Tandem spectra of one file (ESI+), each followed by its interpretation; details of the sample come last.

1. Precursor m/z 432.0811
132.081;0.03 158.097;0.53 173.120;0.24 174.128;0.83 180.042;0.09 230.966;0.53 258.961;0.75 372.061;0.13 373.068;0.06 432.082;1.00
Likely formula C21H22BrNO4 ([M+H]+, ion C21H23BrNO4+). Retention 16.6 min.
Assigned peaks: 132.081: C9H10N+ | 158.097: C11H12N+ | 173.120: C12H15N+• | 174.128: C12H16N+ | 180.042: C9H8O4+• | 230.966: C8H8BrO3+ | 258.961: C9H8BrO4+ loss of C12H15N | 372.061: C19H19BrNO2+ loss of C2H4O2 | 432.082: C21H23BrNO4+ (precursor)

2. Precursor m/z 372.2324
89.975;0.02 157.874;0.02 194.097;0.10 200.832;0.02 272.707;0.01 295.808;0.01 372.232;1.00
Best ion formula, uncertain: C26H30NO+. Retention 20.9 min.
Ranked candidates for C26H29NO [M+H]+: 9-(4-hexoxyphenyl)-10-methyl-9H-acridine, CCCCCCOc1ccc(C2c3ccccc3N(C)c3ccccc32)cc1 0.11 | something else 0.89
Assigned peaks: 194.097: C14H12N+ loss of C12H18O | 372.232: C26H30NO+ (precursor)

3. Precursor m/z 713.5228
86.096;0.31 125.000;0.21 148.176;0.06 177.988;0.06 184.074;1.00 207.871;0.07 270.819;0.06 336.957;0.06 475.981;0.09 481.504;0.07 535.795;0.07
Best ion formula, uncertain: C39H74N2O7P+. A better scan would help confirm this. Retention 21.4 min.
Assigned peaks: 86.096: C5H12N+ | 125.000: C2H6O4P+ | 184.074: C5H15NO4P+

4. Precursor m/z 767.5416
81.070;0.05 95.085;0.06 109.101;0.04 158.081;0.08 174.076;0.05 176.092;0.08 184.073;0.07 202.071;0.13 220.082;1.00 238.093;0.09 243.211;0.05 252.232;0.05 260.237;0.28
Low-mass fragments fit 158.081 C7H12NO3+, 95.085 C7H11+. Formula: undetermined. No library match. Retention 20.8 min.

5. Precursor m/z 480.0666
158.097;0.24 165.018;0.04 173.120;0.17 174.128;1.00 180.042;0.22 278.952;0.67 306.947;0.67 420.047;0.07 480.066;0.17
Low-mass fragments fit 174.128 C12H16N+, 158.097 C11H12N+. Formula candidates: C18H20NNaO11P+ 0.30. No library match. Retention 17.2 min.

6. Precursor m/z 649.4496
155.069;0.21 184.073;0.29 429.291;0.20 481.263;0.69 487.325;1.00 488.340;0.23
Tentatively CCCCCCCCCCCCOCCOCCOCCOCCOCCOCCOCCOCCOCCOCCO or a related isomer (C32H66O11, [M+Na]+). Class: Organooxygen compounds. Another ion of the same compound would help confirm this. Retention 19.0 min.
Assigned peaks: 155.069: C6H12NaO3+ | 184.073: C9H12O4+• | 481.263: C20H42NaO11+ loss of C12H24 | 487.325: C24H48NaO8+ loss of C8H18O3

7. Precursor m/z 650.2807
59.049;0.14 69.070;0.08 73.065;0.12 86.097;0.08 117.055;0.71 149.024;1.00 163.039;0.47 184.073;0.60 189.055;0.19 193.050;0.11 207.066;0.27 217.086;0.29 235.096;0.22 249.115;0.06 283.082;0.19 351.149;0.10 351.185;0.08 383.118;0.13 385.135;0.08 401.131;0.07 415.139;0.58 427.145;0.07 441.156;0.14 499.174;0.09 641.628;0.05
Low-mass fragments fit 117.055 C5H9O3+, 86.097 C5H12N+, 73.065 C4H9O+, 69.070 C5H9+, 59.049 C3H7O+. Formula: undetermined. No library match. Retention 18.4 min.

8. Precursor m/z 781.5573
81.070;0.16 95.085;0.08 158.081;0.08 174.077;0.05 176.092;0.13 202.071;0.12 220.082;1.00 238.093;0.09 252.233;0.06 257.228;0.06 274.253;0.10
Low-mass fragments fit 174.077 C8H8N5+, 158.081 C7H12NO3+, 95.085 C7H11+, 81.070 C6H9+. Formula: undetermined. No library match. Retention 21.0 min.

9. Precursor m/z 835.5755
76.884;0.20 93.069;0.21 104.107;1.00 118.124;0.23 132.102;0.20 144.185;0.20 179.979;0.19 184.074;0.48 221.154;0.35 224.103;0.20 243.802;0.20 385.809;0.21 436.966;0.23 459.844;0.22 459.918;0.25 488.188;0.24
Low-mass fragments fit 132.102 C6H14NO2+, 104.107 C5H14NO+, 93.069 C7H9+. Possible markers: 104.107 (choline). Formula: undetermined. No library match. Retention 20.4 min.

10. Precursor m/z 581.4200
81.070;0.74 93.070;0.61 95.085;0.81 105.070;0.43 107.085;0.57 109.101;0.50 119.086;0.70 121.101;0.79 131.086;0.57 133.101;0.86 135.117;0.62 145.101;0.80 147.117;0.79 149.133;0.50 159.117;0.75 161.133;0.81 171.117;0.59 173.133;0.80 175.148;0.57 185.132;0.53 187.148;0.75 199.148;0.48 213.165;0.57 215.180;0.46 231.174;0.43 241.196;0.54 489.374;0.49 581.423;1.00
Best ion formula, uncertain: C37H57O5+. Retention 21.5 min.
Assigned peaks: 81.070: C6H9+ | 93.070: C7H9+ | 95.085: C7H11+ | 105.070: C8H9+ | 107.085: C8H11+ | 109.101: C8H13+ | 119.086: C9H11+ | 121.101: C9H13+ | 131.086: C10H11+ | 133.101: C10H13+ | 135.117: C10H15+ | 145.101: C11H13+ | 147.117: C11H15+ | 149.133: C11H17+ | 159.117: C12H15+ | 161.133: C12H17+ | 171.117: C13H15+ | 173.133: C13H17+ | 175.148: C13H19+ | 185.132: C14H17+ | 187.148: C14H19+ | 199.148: C15H19+ | 213.165: C16H21+ | 215.180: C16H23+ | 231.174: C16H23O+ | 241.196: C18H25+ | 489.374: C34H49O2+ loss of C3H8O3 | 581.423: C37H57O5+ (precursor)

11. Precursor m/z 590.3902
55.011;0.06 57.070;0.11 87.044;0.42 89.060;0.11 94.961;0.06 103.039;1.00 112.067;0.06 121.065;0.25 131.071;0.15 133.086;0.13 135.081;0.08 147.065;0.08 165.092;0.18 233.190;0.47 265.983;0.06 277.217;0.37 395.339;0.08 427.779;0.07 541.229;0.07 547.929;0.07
Likely formula C30H52O10 ([M+NH4]+, ion C30H56NO10+). Class: Benzene and substituted derivatives. Retention 18.8 min.
Ranked candidates for C30H52O10 [M+NH4]+: CC(C)(C)CC(C)(C)c1ccc(OCCOCCOCCOCCOCCOCCOCCOCC(=O)O)cc1 (in silico) 0.20 | CCCCCCCCc1ccc(OCCOCCOCCOCCOCCOCCOCCOCC(=O)O)cc1 0.08 | something else 0.72
Assigned peaks: 57.070: C4H9+ | 87.044: C4H7O2+ | 89.060: C4H9O2+ | 103.039: C4H7O3+ | 121.065: C8H9O+ | 133.086: C6H13O3+ | 135.081: C9H11O+ | 147.065: C6H11O4+ | 165.092: C10H13O2+ | 233.190: C16H25O+

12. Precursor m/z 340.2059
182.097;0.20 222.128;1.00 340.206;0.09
Best ion formula, uncertain: C25H26N+. Retention 20.9 min.
Assigned peaks: 182.097: C13H12N+ loss of C12H14 | 222.128: C16H16N+ loss of C9H10 | 340.206: C25H26N+ (precursor)

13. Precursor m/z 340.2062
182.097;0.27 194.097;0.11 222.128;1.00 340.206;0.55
Best ion formula, uncertain: C25H26N+. Retention 21.3 min.
Assigned peaks: 182.097: C13H12N+ loss of C12H14 | 194.097: C14H12N+ loss of C11H14 | 222.128: C16H16N+ loss of C9H10 | 340.206: C25H26N+ (precursor)

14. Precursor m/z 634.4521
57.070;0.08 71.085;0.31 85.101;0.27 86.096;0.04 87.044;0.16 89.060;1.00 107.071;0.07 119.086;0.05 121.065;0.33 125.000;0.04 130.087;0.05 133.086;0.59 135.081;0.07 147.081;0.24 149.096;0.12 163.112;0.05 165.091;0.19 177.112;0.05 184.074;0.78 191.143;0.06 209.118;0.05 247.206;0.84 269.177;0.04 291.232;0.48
Low-mass fragments fit 163.112 C11H15O+, 149.096 C10H13O+, 135.081 C9H11O+, 133.086 C6H13O3+, 130.087 C6H12NO2+, 121.065 C8H9O+, 119.086 C9H11+, 107.071 C4H11O3+, 89.060 C4H9O2+, 87.044 C4H7O2+, 85.101 C6H13+, 71.085 C5H11+, 57.070 C4H9+. Possible markers: 133.086 (polyethylene glycol unit), 89.060 (polyethylene glycol unit). Formula: undetermined. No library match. Retention 19.4 min.

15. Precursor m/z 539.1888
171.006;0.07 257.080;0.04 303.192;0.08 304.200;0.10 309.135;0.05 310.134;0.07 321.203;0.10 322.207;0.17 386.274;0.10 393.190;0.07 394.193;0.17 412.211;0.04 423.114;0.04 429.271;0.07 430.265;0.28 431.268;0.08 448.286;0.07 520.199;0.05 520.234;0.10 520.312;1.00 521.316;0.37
Best ion formula, uncertain: C27H32NaO10+. A better scan would help confirm this. Much of the strong signal is not assigned to this ion. Retention 16.4 min.

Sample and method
Source given for the study: environmental samples
Instrument: Q Exactive
Preparation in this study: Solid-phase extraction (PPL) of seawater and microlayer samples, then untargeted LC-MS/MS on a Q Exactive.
Setting: seaspray mesocosm
Material: total organic matter
Extract: solid-phase extraction (PPL)
Title: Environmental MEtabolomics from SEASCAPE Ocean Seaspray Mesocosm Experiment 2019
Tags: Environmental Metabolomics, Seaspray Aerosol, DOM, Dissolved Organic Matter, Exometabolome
